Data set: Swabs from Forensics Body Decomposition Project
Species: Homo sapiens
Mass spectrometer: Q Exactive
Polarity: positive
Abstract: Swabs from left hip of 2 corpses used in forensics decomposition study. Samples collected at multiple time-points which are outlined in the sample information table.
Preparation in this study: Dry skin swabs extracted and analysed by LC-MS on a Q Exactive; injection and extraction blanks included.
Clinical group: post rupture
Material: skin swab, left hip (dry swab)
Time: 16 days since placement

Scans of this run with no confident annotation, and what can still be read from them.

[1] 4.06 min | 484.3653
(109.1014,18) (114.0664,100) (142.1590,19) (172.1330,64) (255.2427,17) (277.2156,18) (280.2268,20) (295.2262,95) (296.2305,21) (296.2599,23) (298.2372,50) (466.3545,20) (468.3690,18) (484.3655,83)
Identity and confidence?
Neutral losses: H2O to 466.3545. Small ions: 142.1590 C9H20N+, 109.1014 C8H13+.

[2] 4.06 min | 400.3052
(87.0444,5)[C4H7O2+] (98.0604,19)[C5H8NO+] (128.1433,6)[C8H18N+] (158.1174,5)[C8H16NO2+] (196.1694,7)[C12H22NO+] (214.1798,100)[C12H24NO2+] (215.1832,15) (226.1797,10)[C13H24NO2+] (244.1539,12)[C12H22NO4+] (272.1851,29)[C14H26NO4+] (273.1884,5) (400.3051,32)[precursor]
Identity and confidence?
Ion C22H42NO5+, likely [M+H]+ of C22H41NO5; structure open. Confidence 0.74.

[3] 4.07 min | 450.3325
(95.0608,29)[C5H7N2+] (97.1015,4)[C7H13+] (105.0701,4)[C8H9+] (112.0871,9)[C5H10N3+] (113.0711,10)[C5H9N2O+] (114.0665,4)[C4H8N3O+] (136.0868,10)[C7H10N3+] (137.0457,19) (154.0974,38)[C7H12N3O+] (164.1068,6)[C10H14NO+] (391.2950,12)[C23H39N2O3+] (392.2977,4) (408.3222,4)[C23H42N3O3+] (450.3322,100)[precursor]
Which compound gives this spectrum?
Ion formula probably C25H44N3O4+. Confidence 0.59.

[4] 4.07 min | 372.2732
(76.0398,5)[C2H6NO2+] (95.0859,18)[C7H11+] (152.1068,10)[C9H14NO+] (170.1173,19)[C9H16NO2+] (198.1122,31)[C10H16NO3+] (199.1155,4) (216.1227,100)[C10H18NO4+] (217.1260,14)
What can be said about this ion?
Ion formula probably C20H38NO5+. Confidence 0.59.

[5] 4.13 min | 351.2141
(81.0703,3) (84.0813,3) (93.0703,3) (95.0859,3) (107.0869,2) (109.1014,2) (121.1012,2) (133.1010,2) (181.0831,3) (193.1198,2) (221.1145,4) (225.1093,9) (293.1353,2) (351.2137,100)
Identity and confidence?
Small ions: 133.1010 C10H13+, 121.1012 C9H13+, 109.1014 C8H13+, 95.0859 C7H11+, 93.0703 C7H9+, 84.0813 C5H10N+, 81.0703 C6H9+.

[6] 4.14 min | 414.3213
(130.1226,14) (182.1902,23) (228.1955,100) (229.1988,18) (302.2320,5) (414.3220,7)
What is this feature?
Formula candidates: C23H44NO5+ (75% of fragment height). Top candidate: [M+H]+ of C23H43NO5. Under C23H44NO5+: fragments: 302.2320 C16H32NO4+, 228.1955 C13H26NO2+, 182.1902 C12H24N+, 130.1226 C7H16NO+.

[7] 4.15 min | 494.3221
(81.0704,7)[C6H9+] (95.0608,43)[C5H7N2+] (112.0871,15)[C5H10N3+] (123.0554,7)[C6H7N2O+] (136.0868,12)[C7H10N3+] (154.0974,42)[C7H12N3O+] (391.2949,18)[C23H39N2O3+] (392.2974,7) (408.3217,22)[C23H42N3O3+] (409.3255,7) (450.3323,100)[C25H44N3O4+] (451.3353,34) (476.3098,8)[C26H42N3O5+] (494.3201,46)[precursor]
Annotation?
Ion formula probably C26H44N3O6+. Another ion of the same compound would help confirm this. Confidence 0.70.

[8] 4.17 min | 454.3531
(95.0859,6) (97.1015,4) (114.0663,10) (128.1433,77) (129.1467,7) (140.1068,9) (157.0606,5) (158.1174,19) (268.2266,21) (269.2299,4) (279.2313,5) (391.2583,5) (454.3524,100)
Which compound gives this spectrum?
Formula candidates: C26H48NO5+ (70% of fragment height). Under C26H48NO5+: fragments: 279.2313 C18H31O2+, 268.2266 C16H30NO2+, 158.1174 C8H16NO2+, 140.1068 C8H14NO+, 128.1433 C8H18N+, 97.1015 C7H13+, 95.0859 C7H11+.

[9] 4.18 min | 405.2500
(114.0663,6)[C4H8N3O+] (137.0456,100)[C5H5N4O+] (138.0497,6) (143.0700,4)[C7H11O3+] (236.1752,14)[C13H22N3O+] (290.1855,5)[C16H24N3O2+] (308.1960,20)[C16H26N3O3+] (378.2741,9) (387.2382,14)[C21H31N4O3+] (388.2433,5) (405.2487,17)[precursor]
Identity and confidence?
Ion C21H33N4O4+, likely [M+H]+ of C21H32N4O4; structure open. This scan alone may not settle the call. Confidence 0.71.

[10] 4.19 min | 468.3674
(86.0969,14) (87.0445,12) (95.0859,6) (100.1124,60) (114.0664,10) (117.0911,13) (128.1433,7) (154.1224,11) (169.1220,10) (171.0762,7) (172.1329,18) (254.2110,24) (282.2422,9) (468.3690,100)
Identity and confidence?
Formula candidates: C27H50NO5+ (84% of fragment height). Under C27H50NO5+: fragment formulas: 282.2422 C17H32NO2+, 254.2110 C15H28NO2+, 172.1329 C9H18NO2+, 169.1220 C10H17O2+, 154.1224 C9H16NO+, 117.0911 C6H13O2+, 95.0859 C7H11+, 87.0445 C4H7O2+.

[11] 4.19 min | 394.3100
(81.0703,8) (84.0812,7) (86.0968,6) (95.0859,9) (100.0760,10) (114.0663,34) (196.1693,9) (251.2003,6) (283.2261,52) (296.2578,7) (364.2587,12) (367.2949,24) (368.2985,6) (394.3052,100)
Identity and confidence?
Small ions: 100.0760 C5H10NO+, 95.0859 C7H11+, 86.0968 C5H12N+, 84.0812 C5H10N+, 81.0703 C6H9+.

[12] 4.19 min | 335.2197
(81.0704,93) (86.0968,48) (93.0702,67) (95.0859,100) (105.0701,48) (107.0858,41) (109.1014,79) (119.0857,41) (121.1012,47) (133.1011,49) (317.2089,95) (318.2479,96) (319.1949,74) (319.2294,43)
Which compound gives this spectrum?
Neutral losses: H2O to 317.2089. Small ions: 133.1011 C10H13+, 121.1012 C9H13+, 119.0857 C9H11+, 109.1014 C8H13+, 107.0858 C8H11+, 105.0701 C8H9+, 95.0859 C7H11+, 93.0702 C7H9+, 86.0968 C5H12N+, 81.0704 C6H9+.

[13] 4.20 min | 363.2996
(120.0809,4)[C8H10N+] (346.2348,4) (346.2737,100)[C22H36NO2+] (347.2767,31) (363.3003,8)[precursor]
What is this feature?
Ion formula probably C22H39N2O2+. Confidence 0.68.

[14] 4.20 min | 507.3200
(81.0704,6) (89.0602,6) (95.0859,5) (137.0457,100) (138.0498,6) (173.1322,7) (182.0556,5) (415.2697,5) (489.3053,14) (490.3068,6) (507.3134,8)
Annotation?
Small ions: 173.1322 C13H17+, 95.0859 C7H11+, 89.0602 C4H9O2+, 81.0704 C6H9+.

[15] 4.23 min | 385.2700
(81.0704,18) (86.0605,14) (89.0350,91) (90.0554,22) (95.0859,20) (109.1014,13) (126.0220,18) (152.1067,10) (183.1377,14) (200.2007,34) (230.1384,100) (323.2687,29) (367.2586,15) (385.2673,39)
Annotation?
Formula candidates: C20H37N2O5+ (100% of fragment height). Top candidate: [M+H]+ of C20H36N2O5. Under C20H37N2O5+: assigned ions: 367.2586 C20H35N2O4+, 323.2687 C19H35N2O2+, 230.1384 C11H20NO4+, 200.2007 C12H26NO+, 183.1377 C11H19O2+, 152.1067 C9H14NO+, 109.1014 C8H13+, 95.0859 C7H11+, 90.0554 C3H8NO2+, 89.0350 C2H5N2O2+, 86.0605 C4H8NO+, 81.0704 C6H9+.
